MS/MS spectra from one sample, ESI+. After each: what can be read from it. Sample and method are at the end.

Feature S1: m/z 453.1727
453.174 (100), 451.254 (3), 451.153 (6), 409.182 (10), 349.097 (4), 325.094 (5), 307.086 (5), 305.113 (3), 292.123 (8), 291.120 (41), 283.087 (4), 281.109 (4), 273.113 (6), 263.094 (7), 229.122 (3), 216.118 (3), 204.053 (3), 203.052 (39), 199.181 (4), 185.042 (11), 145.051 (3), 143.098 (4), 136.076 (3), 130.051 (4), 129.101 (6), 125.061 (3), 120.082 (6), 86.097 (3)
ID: Mass differences fit CO2 to 409.182, C6H10O5 to 291.120. Low-mass fragments fit 86.097 C5H12N+. No formula scored well. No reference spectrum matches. Observed at 216 s.

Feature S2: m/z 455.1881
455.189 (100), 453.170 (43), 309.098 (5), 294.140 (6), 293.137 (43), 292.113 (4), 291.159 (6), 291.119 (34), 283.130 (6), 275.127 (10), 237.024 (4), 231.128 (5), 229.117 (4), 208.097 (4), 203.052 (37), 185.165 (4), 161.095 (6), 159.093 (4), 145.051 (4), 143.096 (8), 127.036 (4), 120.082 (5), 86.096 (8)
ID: Mass differences fit C6H10O5 to 293.137. Low-mass fragments fit 86.096 C5H12N+. Possible markers: 86.096 (leucine or isoleucine immonium). No formula scored well. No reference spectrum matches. Observed at 225 s.

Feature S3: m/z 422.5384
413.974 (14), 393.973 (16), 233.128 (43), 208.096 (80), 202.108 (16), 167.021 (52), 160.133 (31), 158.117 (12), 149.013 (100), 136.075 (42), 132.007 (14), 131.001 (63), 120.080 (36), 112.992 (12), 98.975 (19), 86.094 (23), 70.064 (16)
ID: Low-mass fragments fit 160.133 C8H18NO2+, 158.117 C8H16NO2+. No formula scored well. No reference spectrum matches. Observed at 227 s.

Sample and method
Source given for the study: food metagenome
Acquired on: maXis
Study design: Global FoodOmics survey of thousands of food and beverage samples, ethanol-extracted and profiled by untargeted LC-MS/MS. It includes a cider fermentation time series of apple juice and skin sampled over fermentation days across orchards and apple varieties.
Material: supernatant from fermenting juice
Strain: apple variety Ribston Pippen
Latitude and longitude as deposited: 33.07 N, 116.59 W
Method: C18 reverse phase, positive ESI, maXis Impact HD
Time: day 10 of fermentation
Extract: methanol
Study: GFOP - Food - Plate1-26;28
Keywords: Food, Global FoodOmics, GFOP, Beverage
